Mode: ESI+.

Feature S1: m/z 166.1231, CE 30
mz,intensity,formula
123.068,12,C7H9NO+•
124.087,8,
166.123,100,C10H16NO+ precursor
-> Tentative composition C10H16NO+. The spectrum may be mixed. Observed at 309 s.

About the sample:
Source: Homo sapiens
MS platform: Thermo Q Exactive Plus Orbitrap
Run details: method: HILIC, positive mode; time: time point 15; material: jejunum lumen supernatant; factor: Time point 15
Dataset: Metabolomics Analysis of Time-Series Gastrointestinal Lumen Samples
